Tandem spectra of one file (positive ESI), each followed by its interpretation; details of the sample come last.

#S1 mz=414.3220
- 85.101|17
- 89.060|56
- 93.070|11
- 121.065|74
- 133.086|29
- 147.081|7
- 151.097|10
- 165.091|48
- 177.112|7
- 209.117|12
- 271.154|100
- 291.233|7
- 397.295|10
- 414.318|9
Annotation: Ion C23H44NO5+, likely [M+NH4]+ of C23H40O5; structure open. RT 10.8 min.
Assigned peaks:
m/z 414.318 C23H44NO5+ (precursor)
m/z 397.295 C23H41O5+
m/z 271.154 C14H23O5+
m/z 209.117 C12H17O3+
m/z 165.091 C10H13O2+
m/z 151.097 C6H15O4+
m/z 147.081 C10H11O+
m/z 121.065 C8H9O+
m/z 93.070 C7H9+
m/z 85.101 C6H13+
Candidates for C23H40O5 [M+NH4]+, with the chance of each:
CCCCCCC(C)(C)c1ccc(OCCOCCOCCOCCO)cc1 (0.30)
other (0.70)

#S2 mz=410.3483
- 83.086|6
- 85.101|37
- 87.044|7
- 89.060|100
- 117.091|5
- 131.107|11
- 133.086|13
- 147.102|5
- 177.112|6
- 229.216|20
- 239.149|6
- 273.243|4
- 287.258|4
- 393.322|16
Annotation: [M+NH4]+ of C21H44O6; a weak lead is 2-[2-[2-[2-(2-undecoxyethoxy)ethoxy]ethoxy]ethoxy]ethanol, CCCCCCCCCCCOCCOCCOCCOCCOCCO or something close to it. Class: Organooxygen compounds. RT 10.7 min.
Assigned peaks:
m/z 393.322 C21H45O6+
m/z 239.149 C10H23O6+
m/z 147.102 C7H15O3+
m/z 131.107 C7H15O2+
m/z 117.091 C6H13O2+
m/z 87.044 C4H7O2+
m/z 85.101 C6H13+
m/z 83.086 C6H11+

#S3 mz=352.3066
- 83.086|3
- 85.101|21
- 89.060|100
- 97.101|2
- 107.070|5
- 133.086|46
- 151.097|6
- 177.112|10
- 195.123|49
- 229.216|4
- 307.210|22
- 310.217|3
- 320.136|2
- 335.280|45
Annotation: Losses from the precursor: NH3 to 335.280. Low-mass fragments fit 151.097 C6H15O4+, 133.086 C6H13O3+, 107.070 C4H11O3+, 89.060 C4H9O2+, 85.101 C6H13+. No formula scored well. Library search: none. RT 10.5 min.

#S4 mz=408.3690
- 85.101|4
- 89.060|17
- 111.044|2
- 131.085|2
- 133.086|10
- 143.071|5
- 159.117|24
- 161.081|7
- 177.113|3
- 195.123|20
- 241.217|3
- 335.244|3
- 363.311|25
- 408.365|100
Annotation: Losses from the precursor: C2H7N to 363.311. Low-mass fragments fit 161.081 C7H13O4+, 159.117 C12H15+, 143.071 C7H11O3+, 133.086 C6H13O3+, 131.085 C10H11+, 111.044 C6H7O2+, 89.060 C4H9O2+, 85.101 C6H13+. No formula scored well. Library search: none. RT 10.8 min.

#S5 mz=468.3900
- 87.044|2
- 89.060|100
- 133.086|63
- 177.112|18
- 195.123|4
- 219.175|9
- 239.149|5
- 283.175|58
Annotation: Ion C24H54NO7+, likely [M+NH4]+ of C24H50O7; structure open. RT 10.9 min.
Assigned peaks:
m/z 283.175 C12H27O7+
m/z 239.149 C10H23O6+
m/z 219.175 C15H23O+
m/z 195.123 C8H19O5+
Candidates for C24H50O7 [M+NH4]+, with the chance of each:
Hexaethylene glycol monododecyl ether, CCCCCCCCCCCCOCCOCCOCCOCCOCCOCCO (0.38)
CCCCCCCCCCC(C)OCCOCCOCCOCCOCCOCCO (in silico) (0.05)
other (0.57)

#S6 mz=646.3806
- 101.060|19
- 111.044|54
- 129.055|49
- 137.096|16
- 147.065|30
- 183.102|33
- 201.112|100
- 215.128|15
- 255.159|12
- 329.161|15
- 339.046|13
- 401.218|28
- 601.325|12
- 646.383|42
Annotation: Ion C32H56NO12+, likely [M+NH4]+ of C32H52O12; structure open. RT 10.4 min.
Assigned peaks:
m/z 646.383 C32H56NO12+ (precursor)
m/z 401.218 C20H33O8+
m/z 329.161 C16H25O7+
m/z 255.159 C14H23O4+
m/z 215.128 C11H19O4+
m/z 201.112 C10H17O4+
m/z 183.102 C10H15O3+
m/z 147.065 C6H11O4+
m/z 137.096 C9H13O+
m/z 111.044 C6H7O2+
m/z 101.060 C5H9O2+

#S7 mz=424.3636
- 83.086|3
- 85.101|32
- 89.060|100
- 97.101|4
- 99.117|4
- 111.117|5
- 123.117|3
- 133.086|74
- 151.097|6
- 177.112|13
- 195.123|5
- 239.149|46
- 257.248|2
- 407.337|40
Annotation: Likely Laureth-5, CCCCCCCCCCCCOCCOCCOCCOCCOCCO or a close isomer (C22H46O6, [M+NH4]+). RT 10.7 min.
Assigned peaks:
m/z 407.337 C22H47O6+
m/z 239.149 C10H23O6+
m/z 195.123 C8H19O5+
m/z 151.097 C6H15O4+
m/z 111.117 C8H15+
m/z 97.101 C7H13+
m/z 85.101 C6H13+
Candidates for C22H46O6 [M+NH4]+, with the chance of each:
Laureth-5, CCCCCCCCCCCCOCCOCCOCCOCCOCCO (0.82)
other (0.18)

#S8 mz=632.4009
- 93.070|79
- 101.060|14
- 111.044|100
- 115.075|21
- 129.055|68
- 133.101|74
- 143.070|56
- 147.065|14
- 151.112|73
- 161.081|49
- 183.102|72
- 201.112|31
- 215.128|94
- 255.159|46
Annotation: Tentative composition C32H58NO11+. RT 10.5 min.
Assigned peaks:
m/z 255.159 C14H23O4+
m/z 215.128 C11H19O4+
m/z 201.112 C10H17O4+
m/z 183.102 C10H15O3+
m/z 161.081 C7H13O4+
m/z 151.112 C10H15O+
m/z 147.065 C6H11O4+
m/z 143.070 C7H11O3+
m/z 133.101 C10H13+
m/z 115.075 C6H11O2+
m/z 111.044 C6H7O2+
m/z 101.060 C5H9O2+
m/z 93.070 C7H9+

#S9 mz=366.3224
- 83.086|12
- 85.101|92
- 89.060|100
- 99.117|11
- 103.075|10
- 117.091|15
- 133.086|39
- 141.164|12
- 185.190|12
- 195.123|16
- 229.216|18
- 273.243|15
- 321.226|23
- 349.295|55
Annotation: Losses from the precursor: NH3 to 349.295. Low-mass fragments fit 141.164 C10H21+, 133.086 C6H13O3+, 117.091 C6H13O2+, 103.075 C5H11O2+, 99.117 C7H15+, 89.060 C4H9O2+, 85.101 C6H13+, 83.086 C6H11+. No formula scored well. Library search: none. RT 10.7 min.

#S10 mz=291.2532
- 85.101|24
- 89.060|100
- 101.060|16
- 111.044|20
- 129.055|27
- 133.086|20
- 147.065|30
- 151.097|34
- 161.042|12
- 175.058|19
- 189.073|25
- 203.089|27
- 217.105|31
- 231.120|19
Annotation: [M+H]+ of C16H34O4; a weak lead is 2-[2-(2-decoxyethoxy)ethoxy]ethanol, CCCCCCCCCCOCCOCCOCCO or something close to it. RT 10.5 min.

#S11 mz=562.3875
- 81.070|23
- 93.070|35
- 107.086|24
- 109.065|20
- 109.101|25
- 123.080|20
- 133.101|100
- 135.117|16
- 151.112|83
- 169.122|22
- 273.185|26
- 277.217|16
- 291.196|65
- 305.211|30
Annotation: Formula candidates: C29H57NO7P+ (score 0.76, explains 100%). If right, neutral C29H56NO7P, [M+H]+. If C29H57NO7P+: fragment formulas: 305.211 C19H29O3+, 291.196 C18H27O3+, 277.217 C18H29O2+, 273.185 C18H25O2+, 169.122 C10H17O2+, 151.112 C10H15O+, 135.117 C10H15+, 133.101 C10H13+, 123.080 C8H11O+, 109.101 C8H13+, 109.065 C7H9O+, 107.086 C8H11+, 93.070 C7H9+, 81.070 C6H9+. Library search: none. RT 10.7 min.

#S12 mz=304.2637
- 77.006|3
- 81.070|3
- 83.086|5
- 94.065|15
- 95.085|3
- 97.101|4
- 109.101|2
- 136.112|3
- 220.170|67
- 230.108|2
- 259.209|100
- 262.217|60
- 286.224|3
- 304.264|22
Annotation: Ion C20H34NO+, likely [M+H]+ of C20H33NO; structure open. RT 10.6 min.
Assigned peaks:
m/z 304.264 C20H34NO+ (precursor)
m/z 262.217 C17H28NO+
m/z 220.170 C14H22NO+
m/z 97.101 C7H13+
m/z 94.065 C6H8N+
m/z 83.086 C6H11+

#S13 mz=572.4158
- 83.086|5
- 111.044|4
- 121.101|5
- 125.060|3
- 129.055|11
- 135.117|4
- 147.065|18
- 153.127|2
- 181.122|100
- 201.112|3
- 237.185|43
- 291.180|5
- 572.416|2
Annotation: Tentative composition C31H58NO8+. RT 10.9 min.
Assigned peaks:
m/z 572.416 C31H58NO8+ (precursor)
m/z 291.180 C14H27O6+
m/z 237.185 C15H25O2+
m/z 181.122 C11H17O2+
m/z 147.065 C6H11O4+
m/z 135.117 C10H15+
m/z 121.101 C9H13+
m/z 83.086 C6H11+

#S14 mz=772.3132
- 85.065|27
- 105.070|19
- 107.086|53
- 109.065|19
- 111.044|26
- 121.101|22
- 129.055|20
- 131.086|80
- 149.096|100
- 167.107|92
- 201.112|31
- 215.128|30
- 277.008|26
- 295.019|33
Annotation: Low-mass fragments fit 167.107 C10H15O2+, 149.096 C10H13O+, 131.086 C10H11+, 121.101 C9H13+, 111.044 C6H7O2+, 109.065 C7H9O+, 107.086 C8H11+, 105.070 C8H9+, 85.065 C5H9O+. No formula scored well. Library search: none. RT 10.7 min.

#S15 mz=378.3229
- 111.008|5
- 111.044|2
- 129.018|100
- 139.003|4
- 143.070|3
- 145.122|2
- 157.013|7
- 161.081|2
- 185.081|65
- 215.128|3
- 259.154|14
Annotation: Low-mass fragments fit 157.013 C6H5O5+, 129.018 C5H5O4+, 111.008 C5H3O3+. No formula scored well. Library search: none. RT 10.6 min.

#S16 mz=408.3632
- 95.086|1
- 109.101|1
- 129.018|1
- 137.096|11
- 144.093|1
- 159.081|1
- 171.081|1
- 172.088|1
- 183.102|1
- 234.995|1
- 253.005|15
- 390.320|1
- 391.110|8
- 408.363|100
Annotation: Low-mass fragments fit 137.096 C9H13O+, 109.101 C8H13+. No formula scored well. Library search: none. RT 10.6 min.

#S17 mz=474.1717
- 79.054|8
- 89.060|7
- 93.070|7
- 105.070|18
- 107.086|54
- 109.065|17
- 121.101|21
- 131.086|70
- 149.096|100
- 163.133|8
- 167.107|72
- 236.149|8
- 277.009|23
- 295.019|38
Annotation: Low-mass fragments fit 167.107 C10H15O2+, 163.133 C8H19O3+, 149.096 C10H13O+, 131.086 C10H11+, 121.101 C9H13+, 109.065 C7H9O+, 107.086 C8H11+, 105.070 C8H9+, 93.070 C7H9+, 89.060 C4H9O2+, 79.054 C6H7+. No formula scored well. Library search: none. RT 10.6 min.

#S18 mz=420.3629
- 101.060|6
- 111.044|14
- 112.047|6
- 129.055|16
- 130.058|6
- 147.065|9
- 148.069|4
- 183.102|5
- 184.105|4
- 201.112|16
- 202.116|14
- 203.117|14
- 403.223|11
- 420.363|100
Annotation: Low-mass fragments fit 147.065 C6H11O4+, 111.044 C6H7O2+, 101.060 C5H9O2+. No formula scored well. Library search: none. RT 10.4 min.

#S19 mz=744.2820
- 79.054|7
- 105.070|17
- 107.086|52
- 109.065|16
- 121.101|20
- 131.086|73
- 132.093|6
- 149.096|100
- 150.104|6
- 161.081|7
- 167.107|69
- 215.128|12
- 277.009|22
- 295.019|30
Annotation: Low-mass fragments fit 167.107 C10H15O2+, 161.081 C7H13O4+, 149.096 C10H13O+, 131.086 C10H11+, 121.101 C9H13+, 109.065 C7H9O+, 107.086 C8H11+, 105.070 C8H9+, 79.054 C6H7+. Formula candidates: C28H52NNaO18P+ (score 0.09, explains 100%). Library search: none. RT 10.7 min.

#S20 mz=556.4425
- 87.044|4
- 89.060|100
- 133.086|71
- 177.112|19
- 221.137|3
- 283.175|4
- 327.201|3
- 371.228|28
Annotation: Likely Octaethylene glycol monododecyl ether, CCCCCCCCCCCCOCCOCCOCCOCCOCCOCCOCCOCCO or a close isomer (C28H58O9, [M+NH4]+). Class: Organooxygen compounds. RT 10.9 min.
Assigned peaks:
m/z 371.228 C16H35O9+
m/z 177.112 C8H17O4+
m/z 133.086 C6H13O3+
m/z 89.060 C4H9O2+
Candidates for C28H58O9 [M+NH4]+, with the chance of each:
Octaethylene glycol monododecyl ether, CCCCCCCCCCCCOCCOCCOCCOCCOCCOCCOCCOCCO (0.75)
other (0.25)

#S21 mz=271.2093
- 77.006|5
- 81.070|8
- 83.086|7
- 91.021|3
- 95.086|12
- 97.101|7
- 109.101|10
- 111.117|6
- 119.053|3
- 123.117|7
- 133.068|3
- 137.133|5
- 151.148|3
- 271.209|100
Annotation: Ion C16H31OS+, likely [M+H]+ of C16H30OS; structure open. RT 10.5 min.
Assigned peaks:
m/z 271.209 C16H31OS+ (precursor)
m/z 151.148 C11H19+
m/z 137.133 C10H17+
m/z 133.068 C6H13OS+
m/z 123.117 C9H15+
m/z 119.053 C5H11OS+
m/z 111.117 C8H15+
m/z 109.101 C8H13+
m/z 97.101 C7H13+
m/z 95.086 C7H11+
m/z 91.021 C3H7OS+
m/z 83.086 C6H11+
m/z 81.070 C6H9+
m/z 77.006 C2H5OS+

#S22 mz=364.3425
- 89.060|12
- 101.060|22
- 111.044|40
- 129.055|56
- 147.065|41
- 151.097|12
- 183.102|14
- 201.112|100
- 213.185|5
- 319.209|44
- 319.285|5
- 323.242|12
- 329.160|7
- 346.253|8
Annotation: Tentative composition C20H46NO4+. RT 10.9 min.

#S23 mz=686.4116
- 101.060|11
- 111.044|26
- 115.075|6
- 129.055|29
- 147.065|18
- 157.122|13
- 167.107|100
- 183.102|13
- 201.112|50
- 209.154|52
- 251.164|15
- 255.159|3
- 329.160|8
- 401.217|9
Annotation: Ion C35H60NO12+, likely [M+NH4]+ of C35H56O12; structure open. RT 10.4 min.
Assigned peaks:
m/z 401.217 C20H33O8+
m/z 329.160 C16H25O7+
m/z 251.164 C15H23O3+
m/z 209.154 C13H21O2+
m/z 201.112 C10H17O4+
m/z 183.102 C10H15O3+
m/z 167.107 C10H15O2+
m/z 157.122 C9H17O2+
m/z 147.065 C6H11O4+
m/z 115.075 C6H11O2+
m/z 111.044 C6H7O2+
m/z 101.060 C5H9O2+

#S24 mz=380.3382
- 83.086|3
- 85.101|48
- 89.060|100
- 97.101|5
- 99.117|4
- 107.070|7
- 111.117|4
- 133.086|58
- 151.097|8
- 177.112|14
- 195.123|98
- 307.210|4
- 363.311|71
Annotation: Losses from the precursor: NH3 to 363.311. Low-mass fragments fit 151.097 C6H15O4+, 133.086 C6H13O3+, 107.070 C4H11O3+, 89.060 C4H9O2+, 85.101 C6H13+. No formula scored well. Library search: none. RT 10.7 min.

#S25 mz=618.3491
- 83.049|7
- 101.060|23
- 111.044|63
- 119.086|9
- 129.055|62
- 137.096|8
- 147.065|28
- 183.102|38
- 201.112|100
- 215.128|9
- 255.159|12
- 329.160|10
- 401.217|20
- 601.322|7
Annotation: [M+NH4]+ of C30H48O12, probably (AA-BD)3 cyclic, O=C1CCCCC(=O)OCCCCOC(=O)CCCCC(=O)OCCCCOC(=O)CCCCC(=O)OCCCCO1. RT 10.5 min.
Assigned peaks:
m/z 601.322 C30H49O12+
m/z 401.217 C20H33O8+
m/z 329.160 C16H25O7+
m/z 255.159 C14H23O4+
m/z 215.128 C11H19O4+
m/z 201.112 C10H17O4+
m/z 183.102 C10H15O3+
m/z 147.065 C6H11O4+
m/z 137.096 C9H13O+
m/z 119.086 C9H11+
m/z 111.044 C6H7O2+
m/z 101.060 C5H9O2+
m/z 83.049 C5H7O+
Candidates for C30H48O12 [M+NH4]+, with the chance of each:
(AA-BD)3 cyclic, O=C1CCCCC(=O)OCCCCOC(=O)CCCCC(=O)OCCCCOC(=O)CCCCC(=O)OCCCCO1 (0.80)
other (0.20)

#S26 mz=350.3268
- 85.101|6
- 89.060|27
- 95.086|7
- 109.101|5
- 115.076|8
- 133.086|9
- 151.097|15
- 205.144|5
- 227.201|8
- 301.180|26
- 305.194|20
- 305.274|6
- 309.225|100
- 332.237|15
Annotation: Tentative composition C19H44NO4+. RT 10.8 min.

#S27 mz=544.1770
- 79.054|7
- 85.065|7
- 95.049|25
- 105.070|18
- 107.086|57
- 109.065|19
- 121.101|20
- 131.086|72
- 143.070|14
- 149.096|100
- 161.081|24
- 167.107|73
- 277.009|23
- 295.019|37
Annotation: Low-mass fragments fit 167.107 C10H15O2+, 161.081 C7H13O4+, 149.096 C10H13O+, 143.070 C7H11O3+, 131.086 C10H11+, 121.101 C9H13+, 109.065 C7H9O+, 107.086 C8H11+, 105.070 C8H9+, 95.049 C6H7O+, 85.065 C5H9O+, 79.054 C6H7+. Formula candidates: C18H36NNaO14P+ (score 0.18, explains 100%); C22H30N3O13+ (score 0.14, explains 98%). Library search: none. RT 10.4 min.

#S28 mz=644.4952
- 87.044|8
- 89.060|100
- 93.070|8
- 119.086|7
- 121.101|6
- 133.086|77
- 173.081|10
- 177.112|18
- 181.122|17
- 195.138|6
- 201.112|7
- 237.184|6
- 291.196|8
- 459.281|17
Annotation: Ion C32H70NO11+, likely [M+NH4]+ of C32H66O11; structure open. RT 10.9 min.
Assigned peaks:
m/z 459.281 C20H43O11+
m/z 291.196 C18H27O3+
m/z 201.112 C10H17O4+
m/z 195.138 C12H19O2+
m/z 181.122 C11H17O2+
m/z 177.112 C8H17O4+
m/z 173.081 C8H13O4+
m/z 133.086 C6H13O3+
m/z 121.101 C9H13+
m/z 119.086 C9H11+
m/z 93.070 C7H9+
m/z 89.060 C4H9O2+
m/z 87.044 C4H7O2+
Candidates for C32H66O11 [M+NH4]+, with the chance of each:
CCCCCCCCCCCCOCCOCCOCCOCCOCCOCCOCCOCCOCCOCCO (0.38)
other (0.62)

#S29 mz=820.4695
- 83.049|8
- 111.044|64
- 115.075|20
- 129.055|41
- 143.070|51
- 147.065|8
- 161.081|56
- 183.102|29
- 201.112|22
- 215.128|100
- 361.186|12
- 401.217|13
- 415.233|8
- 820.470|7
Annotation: Ion C40H70NO16+, likely [M+NH4]+ of C40H66O16; structure open. RT 10.5 min.
Assigned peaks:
m/z 820.470 C40H70NO16+ (precursor)
m/z 415.233 C21H35O8+
m/z 401.217 C20H33O8+
m/z 361.186 C17H29O8+
m/z 215.128 C11H19O4+
m/z 201.112 C10H17O4+
m/z 183.102 C10H15O3+
m/z 161.081 C7H13O4+
m/z 147.065 C6H11O4+
m/z 143.070 C7H11O3+
m/z 115.075 C6H11O2+
m/z 111.044 C6H7O2+
m/z 83.049 C5H7O+

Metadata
Source given for the study: environmental samples
Mass spectrometer: Q Exactive
Study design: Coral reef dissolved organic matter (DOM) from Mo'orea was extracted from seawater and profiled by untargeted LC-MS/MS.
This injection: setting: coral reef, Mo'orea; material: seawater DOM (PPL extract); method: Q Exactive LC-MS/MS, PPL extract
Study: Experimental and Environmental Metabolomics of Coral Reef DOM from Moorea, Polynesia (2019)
